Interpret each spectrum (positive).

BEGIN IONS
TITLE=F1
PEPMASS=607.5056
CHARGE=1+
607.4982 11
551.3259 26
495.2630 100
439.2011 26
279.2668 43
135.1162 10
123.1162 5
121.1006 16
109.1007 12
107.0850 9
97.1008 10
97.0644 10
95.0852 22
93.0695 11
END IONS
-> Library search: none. Formula: undetermined. Small ions: 135.1162 C10H15+, 123.1162 C9H15+, 121.1006 C9H13+, 109.1007 C8H13+, 107.0850 C8H11+, 97.1008 C7H13+, 97.0644 C6H9O+, 95.0852 C7H11+, 93.0695 C7H9+. RT 41.4 min.

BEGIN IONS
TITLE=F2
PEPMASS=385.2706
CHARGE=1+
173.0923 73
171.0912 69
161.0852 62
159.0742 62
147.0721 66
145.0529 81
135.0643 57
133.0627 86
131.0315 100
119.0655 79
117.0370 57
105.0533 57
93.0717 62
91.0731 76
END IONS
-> Composition C25H37O3+; not identified further. This scan alone may not settle the call. Much of the strong signal is not assigned to this ion. RT 41.6 min.

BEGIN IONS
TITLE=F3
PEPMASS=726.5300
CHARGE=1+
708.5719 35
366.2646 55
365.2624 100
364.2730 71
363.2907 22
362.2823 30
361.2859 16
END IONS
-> Ion formula probably C41H75NO7P+. What was isolated is the M+2 isotope of that ion. RT 42.6 min.

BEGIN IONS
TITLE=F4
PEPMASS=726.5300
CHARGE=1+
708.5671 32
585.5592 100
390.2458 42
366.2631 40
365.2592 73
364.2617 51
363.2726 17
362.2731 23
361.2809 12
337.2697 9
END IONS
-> Ion formula probably C41H75NO7P+. What was isolated is the M+2 isotope of that ion. Confidence 0.68. RT 43.6 min.

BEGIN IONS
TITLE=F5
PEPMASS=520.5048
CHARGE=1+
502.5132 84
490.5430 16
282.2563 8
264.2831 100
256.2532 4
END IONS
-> Composition C34H66NO2+; not identified further. This scan alone may not settle the call. RT 44.0 min.

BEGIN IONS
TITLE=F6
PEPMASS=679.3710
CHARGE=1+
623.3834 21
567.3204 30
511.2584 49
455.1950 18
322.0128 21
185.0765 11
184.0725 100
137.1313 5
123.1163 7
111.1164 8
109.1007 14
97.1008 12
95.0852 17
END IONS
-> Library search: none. Formula candidates: C42H51N2O6+, score 0.08. Small ions: 123.1163 C9H15+, 111.1164 C8H15+, 109.1007 C8H13+, 97.1008 C7H13+, 95.0852 C7H11+. RT 42.0 min.

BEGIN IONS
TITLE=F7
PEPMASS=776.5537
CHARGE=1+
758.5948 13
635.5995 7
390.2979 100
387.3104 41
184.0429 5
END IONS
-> Composition C45H79NO7P+; not identified further. This scan alone may not settle the call. Confidence 0.97. RT 44.2 min.
Peak assignments: 390.2979: C24H40NO3+

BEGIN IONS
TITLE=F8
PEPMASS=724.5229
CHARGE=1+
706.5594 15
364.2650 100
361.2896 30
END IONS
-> Ion formula probably C41H75NO7P+. This scan alone may not settle the call. RT 43.0 min.

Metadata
Organism or sample type: Homo sapiens
MS platform: LTQ Orbitrap Velos
Preparation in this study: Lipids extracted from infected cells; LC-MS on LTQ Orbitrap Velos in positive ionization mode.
Sample: material: cells; treatment: icSARS-CoV infection; method: lipidomics, positive ionization, LTQ Orbitrap Velos; strain: 2B4; dose: MOI 5; time: 0 h post-infection
Study: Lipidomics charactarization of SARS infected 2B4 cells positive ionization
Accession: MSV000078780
